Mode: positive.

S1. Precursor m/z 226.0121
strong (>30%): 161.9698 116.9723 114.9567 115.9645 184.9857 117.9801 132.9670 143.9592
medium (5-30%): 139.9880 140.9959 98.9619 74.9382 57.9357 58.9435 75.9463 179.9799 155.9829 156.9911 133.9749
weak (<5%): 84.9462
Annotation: Reads as inorganic or metal-containing ion. Confidence 0.80. RT 13.8 min.

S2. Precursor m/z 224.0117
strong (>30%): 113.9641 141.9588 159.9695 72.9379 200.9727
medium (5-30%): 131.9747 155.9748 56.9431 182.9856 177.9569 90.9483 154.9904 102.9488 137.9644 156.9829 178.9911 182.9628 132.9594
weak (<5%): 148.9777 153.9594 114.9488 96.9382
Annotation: Reads as inorganic or metal-containing ion. Confidence 0.80. RT 13.8 min.

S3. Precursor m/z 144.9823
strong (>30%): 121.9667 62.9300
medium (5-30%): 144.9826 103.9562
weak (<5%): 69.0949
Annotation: Reads as inorganic or metal-containing ion. Confidence 0.80. RT 13.8 min.

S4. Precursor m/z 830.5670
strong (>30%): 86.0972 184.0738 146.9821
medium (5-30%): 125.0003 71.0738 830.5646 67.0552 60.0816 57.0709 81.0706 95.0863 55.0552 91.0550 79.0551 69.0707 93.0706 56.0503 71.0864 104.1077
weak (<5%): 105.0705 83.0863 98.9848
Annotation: Ion C46H82NNaO8P+, likely [M+Na]+ of C46H82NO8P; structure open. Confidence 0.88. RT 13.9 min.
Fragment ions: m/z 55.0552 C4H7+ | m/z 56.0503 C3H6N+ | m/z 57.0709 C4H9+ | m/z 60.0816 C3H10N+ | m/z 67.0552 C5H7+ | m/z 69.0707 C5H9+ | m/z 71.0864 C5H11+ | m/z 79.0551 C6H7+ | m/z 81.0706 C6H9+ | m/z 83.0863 C6H11+ | m/z 86.0972 C5H12N+ | m/z 91.0550 C7H7+ | m/z 93.0706 C7H9+ | m/z 95.0863 C7H11+ | m/z 104.1077 C5H14NO+ | m/z 105.0705 C8H9+ | m/z 146.9821 C2H5NaO4P+ | m/z 830.5646 precursor

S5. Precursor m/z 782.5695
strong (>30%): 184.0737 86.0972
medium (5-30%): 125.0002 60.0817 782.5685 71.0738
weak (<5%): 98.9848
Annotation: Best ion formula, uncertain: C42H82NNaO8P+. A better scan would help confirm this. Confidence 0.64. RT 13.9 min.
Fragment ions: m/z 60.0817 C3H10N+ | m/z 86.0972 C5H12N+ | m/z 782.5685 precursor

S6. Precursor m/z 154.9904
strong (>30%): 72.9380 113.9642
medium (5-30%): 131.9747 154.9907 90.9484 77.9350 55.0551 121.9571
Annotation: Reads as inorganic or metal-containing ion. Confidence 0.80. RT 13.9 min.

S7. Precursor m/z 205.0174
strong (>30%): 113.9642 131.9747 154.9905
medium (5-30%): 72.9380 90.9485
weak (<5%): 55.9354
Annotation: Reads as inorganic or metal-containing ion. Confidence 0.80. RT 13.9 min.

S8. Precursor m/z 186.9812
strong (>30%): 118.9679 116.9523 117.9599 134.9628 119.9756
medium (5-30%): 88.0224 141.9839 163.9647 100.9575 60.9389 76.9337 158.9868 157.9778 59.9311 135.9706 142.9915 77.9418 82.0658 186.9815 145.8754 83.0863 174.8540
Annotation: Reads as inorganic or metal-containing ion. Confidence 0.80. RT 13.9 min.

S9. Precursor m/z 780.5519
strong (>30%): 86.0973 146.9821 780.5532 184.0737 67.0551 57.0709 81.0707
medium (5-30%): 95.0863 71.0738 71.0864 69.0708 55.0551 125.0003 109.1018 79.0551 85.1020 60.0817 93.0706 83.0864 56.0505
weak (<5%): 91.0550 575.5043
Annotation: Probably PC 34:2, C42H80NO8P, as [M+Na]+. This ion alone may not settle the call. Confidence 0.88. RT 13.9 min.
Fragment ions: m/z 55.0551 C4H7+ | m/z 56.0505 C3H6N+ | m/z 57.0709 C4H9+ | m/z 60.0817 C3H10N+ | m/z 67.0551 C5H7+ | m/z 69.0708 C5H9+ | m/z 71.0864 C5H11+ | m/z 79.0551 C6H7+ | m/z 81.0707 C6H9+ | m/z 83.0864 C6H11+ | m/z 85.1020 C6H13+ | m/z 86.0973 C5H12N+ | m/z 91.0550 C7H7+ | m/z 93.0706 C7H9+ | m/z 95.0863 C7H11+ | m/z 109.1018 C8H13+ | m/z 146.9821 C2H5NaO4P+ | m/z 780.5532 precursor

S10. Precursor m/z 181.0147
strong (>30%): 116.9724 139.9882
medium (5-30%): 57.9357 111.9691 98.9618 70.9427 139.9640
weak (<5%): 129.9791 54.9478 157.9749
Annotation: Reads as inorganic or metal-containing ion. Confidence 0.80. RT 13.9 min.

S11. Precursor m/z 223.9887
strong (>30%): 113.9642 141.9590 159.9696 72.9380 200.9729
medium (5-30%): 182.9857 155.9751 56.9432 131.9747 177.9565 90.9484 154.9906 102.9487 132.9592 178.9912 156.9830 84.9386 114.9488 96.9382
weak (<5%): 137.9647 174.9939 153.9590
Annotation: Reads as inorganic or metal-containing ion. Confidence 0.80. RT 13.9 min.

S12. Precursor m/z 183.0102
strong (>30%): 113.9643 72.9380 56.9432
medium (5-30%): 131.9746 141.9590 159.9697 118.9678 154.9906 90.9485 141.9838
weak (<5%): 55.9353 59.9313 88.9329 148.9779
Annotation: Reads as inorganic or metal-containing ion. Confidence 0.80. RT 13.9 min.

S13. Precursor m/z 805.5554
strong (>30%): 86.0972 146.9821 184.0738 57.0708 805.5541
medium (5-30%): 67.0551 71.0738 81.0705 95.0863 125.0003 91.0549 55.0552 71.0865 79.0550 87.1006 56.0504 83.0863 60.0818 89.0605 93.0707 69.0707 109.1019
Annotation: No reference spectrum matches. No confident formula. Low-mass fragments fit 109.1019 C8H13+, 95.0863 C7H11+, 93.0707 C7H9+, 91.0549 C7H7+, 89.0605 C4H9O2+, 86.0972 C5H12N+, 83.0863 C6H11+, 81.0705 C6H9+, 79.0550 C6H7+, 71.0865 C5H11+, 69.0707 C5H9+, 67.0551 C5H7+, 60.0818 C3H10N+, 57.0708 C4H9+, 56.0504 C3H6N+, 55.0552 C4H7+. RT 13.9 min.

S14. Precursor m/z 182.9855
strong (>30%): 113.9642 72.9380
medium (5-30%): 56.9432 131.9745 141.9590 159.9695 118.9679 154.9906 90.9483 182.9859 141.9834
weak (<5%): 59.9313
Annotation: Reads as inorganic or metal-containing ion. Confidence 0.80. RT 13.9 min.

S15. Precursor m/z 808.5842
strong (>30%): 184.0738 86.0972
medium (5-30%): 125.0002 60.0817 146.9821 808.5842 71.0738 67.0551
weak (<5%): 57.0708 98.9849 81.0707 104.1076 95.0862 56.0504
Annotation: Best ion formula, uncertain: C44H84NNaO8P+. Likely class: Glycerophospholipids. Confidence 0.52. RT 13.9 min.
Fragment ions: m/z 57.0708 C4H9+ | m/z 60.0817 C3H10N+ | m/z 67.0551 C5H7+ | m/z 86.0972 C5H12N+ | m/z 146.9821 C2H5NaO4P+ | m/z 808.5842 precursor

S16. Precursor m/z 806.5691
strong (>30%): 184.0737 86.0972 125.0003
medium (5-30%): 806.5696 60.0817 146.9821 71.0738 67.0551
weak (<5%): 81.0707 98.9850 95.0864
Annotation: Probably PC 38:6, C46H80NO8P, as [M+H]+. Confidence 0.81. RT 13.9 min.
Fragment ions: m/z 60.0817 C3H10N+ | m/z 67.0551 C5H7+ | m/z 81.0707 C6H9+ | m/z 86.0972 C5H12N+ | m/z 125.0003 C2H6O4P+ | m/z 184.0737 C5H15NO4P+ | m/z 806.5696 precursor

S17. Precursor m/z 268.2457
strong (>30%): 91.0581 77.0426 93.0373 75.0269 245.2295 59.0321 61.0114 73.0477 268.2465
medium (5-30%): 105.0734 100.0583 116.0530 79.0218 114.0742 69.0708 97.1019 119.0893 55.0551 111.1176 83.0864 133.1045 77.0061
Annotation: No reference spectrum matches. No confident formula. Low-mass fragments fit 55.0551 C4H7+. RT 13.9 min.

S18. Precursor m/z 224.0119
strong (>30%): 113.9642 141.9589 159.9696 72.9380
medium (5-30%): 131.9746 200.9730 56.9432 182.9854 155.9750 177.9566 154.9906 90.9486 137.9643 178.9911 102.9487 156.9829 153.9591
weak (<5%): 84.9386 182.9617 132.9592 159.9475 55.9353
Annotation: Reads as inorganic or metal-containing ion. Confidence 0.80. RT 13.9 min.

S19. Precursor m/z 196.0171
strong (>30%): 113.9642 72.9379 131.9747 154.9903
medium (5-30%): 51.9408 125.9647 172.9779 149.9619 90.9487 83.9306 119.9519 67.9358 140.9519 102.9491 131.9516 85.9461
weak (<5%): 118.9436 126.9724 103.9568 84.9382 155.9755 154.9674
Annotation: Reads as inorganic or metal-containing ion. Confidence 0.80. RT 13.9 min.

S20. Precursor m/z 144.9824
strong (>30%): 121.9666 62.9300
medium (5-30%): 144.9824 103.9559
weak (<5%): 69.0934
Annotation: Reads as inorganic or metal-containing ion. Confidence 0.80. RT 13.9 min.

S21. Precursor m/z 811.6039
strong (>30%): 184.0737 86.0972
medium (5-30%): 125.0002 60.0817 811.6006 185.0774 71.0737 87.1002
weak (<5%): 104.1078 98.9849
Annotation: Probably PC 38:4, C46H84NO8P, as [M+H]+. What was isolated is the M+1 isotope of that ion. Confidence 0.77. RT 13.9 min.

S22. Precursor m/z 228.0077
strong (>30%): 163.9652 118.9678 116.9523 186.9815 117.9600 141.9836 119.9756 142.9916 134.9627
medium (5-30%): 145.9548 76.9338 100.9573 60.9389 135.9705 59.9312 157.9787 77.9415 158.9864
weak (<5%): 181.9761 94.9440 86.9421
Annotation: Reads as inorganic or metal-containing ion. Confidence 0.80. RT 13.9 min.

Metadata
Source: Mus musculus domesticus
Mass spectrometer: Q Exactive
Material: serum
Dataset: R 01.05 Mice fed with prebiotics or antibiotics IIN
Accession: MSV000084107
